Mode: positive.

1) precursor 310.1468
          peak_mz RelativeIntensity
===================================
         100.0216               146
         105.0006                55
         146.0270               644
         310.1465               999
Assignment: Ion formula probably C16H24NO3S+. A better scan would help confirm this. (p = 0.76). Retention time: 118 s.

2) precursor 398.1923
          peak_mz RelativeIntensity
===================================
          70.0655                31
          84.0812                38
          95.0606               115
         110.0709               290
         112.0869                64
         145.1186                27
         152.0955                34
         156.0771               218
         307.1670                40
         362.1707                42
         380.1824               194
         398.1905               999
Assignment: Mass differences fit H2O to 380.1824, 2 H2O to 362.1707. Ion C18H28N3O7+, likely [M+H]+ of C18H27N3O7; structure open. A better scan would help confirm this. (p = 0.87). Retention time: 119 s.

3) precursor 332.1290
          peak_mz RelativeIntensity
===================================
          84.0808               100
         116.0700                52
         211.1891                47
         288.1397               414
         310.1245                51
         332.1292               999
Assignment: Mass differences fit CO2 to 288.1397. Ion formula probably C16H23NNaO3S+. Another ion of the same compound would help confirm this. (p = 0.75). Retention time: 119 s.

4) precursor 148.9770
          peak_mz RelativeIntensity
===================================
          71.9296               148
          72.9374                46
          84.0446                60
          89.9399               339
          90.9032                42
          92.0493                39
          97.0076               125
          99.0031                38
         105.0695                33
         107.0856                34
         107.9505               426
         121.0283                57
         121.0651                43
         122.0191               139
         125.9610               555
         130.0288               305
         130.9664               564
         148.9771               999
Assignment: Reads as inorganic or metal-containing ion. (p = 0.80). Retention time: 121 s.

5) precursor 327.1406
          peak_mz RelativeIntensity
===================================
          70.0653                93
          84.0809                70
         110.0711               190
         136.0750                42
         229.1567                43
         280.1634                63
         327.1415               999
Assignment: Fragments with one fitting formula: 110.0711 C5H8N3+, 84.0809 C5H10N+, 70.0653 C4H8N+. Possible markers: 110.0711 (histidine immonium), 84.0809 (lysine or pipecolate immonium), 70.0653 (proline immonium). Formula candidates: C12H19N6O5+ 0.11; C15H24ClN4S+ 0.09. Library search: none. Retention time: 122 s.

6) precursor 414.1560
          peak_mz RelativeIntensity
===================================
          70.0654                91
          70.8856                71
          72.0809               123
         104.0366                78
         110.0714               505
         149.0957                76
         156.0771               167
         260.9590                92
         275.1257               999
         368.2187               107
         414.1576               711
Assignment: Fragments with one fitting formula: 110.0714 C5H8N3+, 72.0809 C4H10N+, 70.0654 C4H8N+. Possible markers: 110.0714 (histidine immonium). Formula candidates: C23H20N5O3+ 0.29. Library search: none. Retention time: 124 s.

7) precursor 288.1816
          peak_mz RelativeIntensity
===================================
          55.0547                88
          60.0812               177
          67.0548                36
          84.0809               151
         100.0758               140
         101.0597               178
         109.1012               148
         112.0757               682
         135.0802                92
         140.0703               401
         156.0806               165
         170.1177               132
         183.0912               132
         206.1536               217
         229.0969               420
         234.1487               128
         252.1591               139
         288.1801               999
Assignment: Ion formula probably C14H26NO5+. A better scan would help confirm this. (p = 0.74). Retention time: 124 s.

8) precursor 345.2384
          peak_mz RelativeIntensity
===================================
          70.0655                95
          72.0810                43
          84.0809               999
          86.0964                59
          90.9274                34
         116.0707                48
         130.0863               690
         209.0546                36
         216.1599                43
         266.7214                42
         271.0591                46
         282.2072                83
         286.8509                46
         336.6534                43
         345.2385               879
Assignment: Main product ions: 130.0863 C6H12NO2+, 84.0809 C5H10N+. Ion C17H33N2O5+, likely [M+H]+ of C17H32N2O5; structure open. (p = 0.82). Retention time: 125 s.
Candidates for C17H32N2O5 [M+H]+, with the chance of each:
  NCCCCC(NC(=O)CCCCCCCCCC(=O)O)C(=O)O (in silico), p=15%
  other, p=85%

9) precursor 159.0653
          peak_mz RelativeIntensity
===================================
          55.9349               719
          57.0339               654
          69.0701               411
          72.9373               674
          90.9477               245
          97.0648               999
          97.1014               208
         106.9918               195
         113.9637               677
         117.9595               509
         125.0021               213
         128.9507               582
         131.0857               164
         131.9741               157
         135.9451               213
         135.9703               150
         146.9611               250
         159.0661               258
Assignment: Fragments with one fitting formula: 97.0648 C6H9O+, 69.0701 C5H9+, 57.0339 C3H5O+. No formula scored well. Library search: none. Retention time: 125 s.

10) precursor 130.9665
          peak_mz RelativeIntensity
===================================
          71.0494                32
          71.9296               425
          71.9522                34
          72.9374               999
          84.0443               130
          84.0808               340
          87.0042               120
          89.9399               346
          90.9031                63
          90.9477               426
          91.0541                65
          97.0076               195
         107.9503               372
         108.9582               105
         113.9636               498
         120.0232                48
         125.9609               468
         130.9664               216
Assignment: Reads as inorganic or metal-containing ion. (p = 0.80). Retention time: 126 s.

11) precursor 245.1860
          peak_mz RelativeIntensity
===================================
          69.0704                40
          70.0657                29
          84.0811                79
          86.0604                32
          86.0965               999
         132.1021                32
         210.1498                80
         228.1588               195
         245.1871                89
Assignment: Mass differences fit NH3 to 228.1588. [M+H]+ of C12H24N2O3; a weak lead is H-Leu-Ile-OH, CCC(C)C(NC(=O)C(N)CC(C)C)C(=O)O or something close to it. Class: Carboxylic acids and derivatives. A better scan would help confirm this. (p = 0.53). Retention time: 126 s.

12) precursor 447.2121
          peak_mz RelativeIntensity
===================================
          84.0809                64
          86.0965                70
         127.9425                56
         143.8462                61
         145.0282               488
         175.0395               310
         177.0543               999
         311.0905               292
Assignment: Fragments with one fitting formula: 86.0965 C5H12N+, 84.0809 C5H10N+. No formula scored well. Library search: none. Retention time: 126 s.

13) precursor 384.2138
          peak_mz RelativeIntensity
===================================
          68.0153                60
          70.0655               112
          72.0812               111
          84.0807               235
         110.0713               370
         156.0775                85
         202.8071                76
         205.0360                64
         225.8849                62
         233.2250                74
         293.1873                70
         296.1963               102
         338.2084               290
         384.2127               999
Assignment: Mass differences fit CH2O2 to 338.2084. Ion formula probably C18H30N3O6+. A better scan would help confirm this. (p = 0.73). Retention time: 127 s.

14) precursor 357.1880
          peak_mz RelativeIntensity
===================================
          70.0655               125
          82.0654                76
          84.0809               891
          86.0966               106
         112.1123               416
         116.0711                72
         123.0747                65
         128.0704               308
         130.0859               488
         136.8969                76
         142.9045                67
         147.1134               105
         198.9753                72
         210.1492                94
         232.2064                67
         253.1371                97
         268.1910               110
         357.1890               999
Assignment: Fragments with one fitting formula: 112.1123 C7H14N+, 86.0966 C5H12N+, 84.0809 C5H10N+, 82.0654 C5H8N+, 70.0655 C4H8N+. Possible markers: 84.0809 (lysine or pipecolate immonium). No formula scored well. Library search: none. Retention time: 127 s.

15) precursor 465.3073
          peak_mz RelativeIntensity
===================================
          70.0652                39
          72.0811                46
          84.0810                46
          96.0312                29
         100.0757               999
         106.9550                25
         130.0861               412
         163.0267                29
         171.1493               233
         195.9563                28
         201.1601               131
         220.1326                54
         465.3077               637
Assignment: Ion formula probably C24H41N4O5+. A better scan would help confirm this. (p = 0.74). Retention time: 128 s.

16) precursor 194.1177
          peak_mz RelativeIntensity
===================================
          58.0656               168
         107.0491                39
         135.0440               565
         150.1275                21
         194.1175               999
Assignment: Mass differences fit C3H9N to 135.0440. [M]+ of C11H16NO2; a weak lead is (4-carboxyphenyl)methyl-trimethylazanium, C[N+](C)(C)Cc1ccc(C(=O)O)cc1 or something close to it. (p = 0.52). Retention time: 128 s.
Candidates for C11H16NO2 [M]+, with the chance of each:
  (4-carboxyphenyl)methyl-trimethylazanium, C[N+](C)(C)Cc1ccc(C(=O)O)cc1, p=50%
  (3-carboxyphenyl)methyl-trimethylazanium, C[N+](C)(C)Cc1cccc(C(=O)O)c1, p=6%
  other, p=44%

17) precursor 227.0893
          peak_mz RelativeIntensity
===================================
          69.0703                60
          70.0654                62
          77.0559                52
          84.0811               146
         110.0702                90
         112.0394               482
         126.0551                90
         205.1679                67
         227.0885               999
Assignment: Fragments with one fitting formula: 84.0811 C5H10N+, 70.0654 C4H8N+, 69.0703 C5H9+. Possible markers: 84.0811 (lysine or pipecolate immonium). No formula scored well. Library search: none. Retention time: 129 s.

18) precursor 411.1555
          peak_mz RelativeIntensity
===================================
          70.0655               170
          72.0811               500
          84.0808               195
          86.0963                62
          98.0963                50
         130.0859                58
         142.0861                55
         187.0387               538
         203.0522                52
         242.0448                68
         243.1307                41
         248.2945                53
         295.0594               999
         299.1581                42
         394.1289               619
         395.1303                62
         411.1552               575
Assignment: Mass differences fit NH3 to 394.1289. Fragments with one fitting formula: 142.0861 C7H12NO2+, 86.0963 C5H12N+, 84.0808 C5H10N+, 72.0811 C4H10N+, 70.0655 C4H8N+. Possible markers: 84.0808 (lysine or pipecolate immonium), 70.0655 (proline immonium). Formula candidates: C22H23N2O6+ 0.85. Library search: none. Retention time: 130 s.

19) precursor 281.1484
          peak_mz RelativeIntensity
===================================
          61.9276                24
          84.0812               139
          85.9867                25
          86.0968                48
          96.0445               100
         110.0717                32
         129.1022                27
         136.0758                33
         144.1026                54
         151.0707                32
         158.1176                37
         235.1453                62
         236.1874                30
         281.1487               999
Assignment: Ion formula probably C14H21N2O4+. A better scan would help confirm this. (p = 0.72). Retention time: 130 s.

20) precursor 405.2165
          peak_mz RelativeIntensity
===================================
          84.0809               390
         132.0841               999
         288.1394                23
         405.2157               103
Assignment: Fragments with one fitting formula: 84.0809 C5H10N+. Possible markers: 84.0809 (lysine or pipecolate immonium). Formula candidates: C17H33N4O5S+ 0.26. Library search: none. Retention time: 130 s.

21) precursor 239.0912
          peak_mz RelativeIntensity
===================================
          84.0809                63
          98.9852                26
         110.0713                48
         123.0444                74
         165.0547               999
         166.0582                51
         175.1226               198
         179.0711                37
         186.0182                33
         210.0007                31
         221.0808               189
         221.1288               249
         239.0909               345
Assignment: Mass differences fit H2O to 221.0808. Ion C12H15O5+, likely [M+H]+ of C12H14O5; structure open. A better scan would help confirm this. (p = 0.72). Retention time: 130 s.

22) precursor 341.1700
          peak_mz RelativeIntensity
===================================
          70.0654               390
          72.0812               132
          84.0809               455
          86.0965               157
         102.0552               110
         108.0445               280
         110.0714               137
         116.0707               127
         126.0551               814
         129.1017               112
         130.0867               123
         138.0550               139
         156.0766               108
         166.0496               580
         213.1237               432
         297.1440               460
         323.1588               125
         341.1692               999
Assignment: Mass differences fit H2O to 323.1588. Tentatively Miridesap, O=C(O)C1CCCN1C(=O)CCCCC(=O)N1CCCC1C(=O)O (C16H24N2O6, [M+H]+). A better scan would help confirm this. (p = 0.52). Retention time: 131 s.
Candidates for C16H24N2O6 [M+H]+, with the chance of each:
  Miridesap, O=C(O)C1CCCN1C(=O)CCCCC(=O)N1CCCC1C(=O)O, p=52%
  other, p=48%

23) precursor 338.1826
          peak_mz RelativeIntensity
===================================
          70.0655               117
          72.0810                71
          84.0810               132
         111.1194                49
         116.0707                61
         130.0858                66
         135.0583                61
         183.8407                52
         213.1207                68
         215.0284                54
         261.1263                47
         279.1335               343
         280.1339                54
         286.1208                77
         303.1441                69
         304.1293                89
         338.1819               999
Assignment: Fragments with one fitting formula: 116.0707 C5H10NO2+, 84.0810 C5H10N+, 72.0810 C4H10N+, 70.0655 C4H8N+. Possible markers: 84.0810 (lysine or pipecolate immonium), 70.0655 (proline immonium). No formula scored well. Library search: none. Retention time: 132 s.

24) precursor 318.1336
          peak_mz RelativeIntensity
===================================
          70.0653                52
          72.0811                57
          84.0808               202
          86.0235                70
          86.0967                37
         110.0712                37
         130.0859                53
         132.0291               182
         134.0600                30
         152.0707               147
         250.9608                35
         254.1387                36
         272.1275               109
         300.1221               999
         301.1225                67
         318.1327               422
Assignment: Mass differences fit H2O to 300.1221, CH2O2 to 272.1275. Ion formula probably C17H20NO5+. A better scan would help confirm this. (p = 0.70). Retention time: 132 s.

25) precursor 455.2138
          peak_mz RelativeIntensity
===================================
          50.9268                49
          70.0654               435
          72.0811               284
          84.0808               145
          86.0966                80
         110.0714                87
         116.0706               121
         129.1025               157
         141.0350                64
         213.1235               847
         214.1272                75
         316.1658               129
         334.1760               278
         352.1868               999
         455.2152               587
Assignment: Ion formula probably C20H31N4O8+. Another ion of the same compound would help confirm this. (p = 0.71). Retention time: 132 s.

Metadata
Organism: Mus musculus
Mass spectrometer: Q Exactive
Study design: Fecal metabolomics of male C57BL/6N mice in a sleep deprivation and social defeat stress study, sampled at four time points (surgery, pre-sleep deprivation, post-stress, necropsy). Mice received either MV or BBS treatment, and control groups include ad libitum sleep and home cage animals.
Latitude and longitude as deposited: 42.06 N, 87.67 W
Method: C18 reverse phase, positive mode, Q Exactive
Treatment: BBS (control)
Strain: C57BL/6N
Time: pre sleep deprivation
Extract: methanol-water (1:1)
Material: stool
Sleep: ad libitum
Title: ONR Primary - Stool
MassIVE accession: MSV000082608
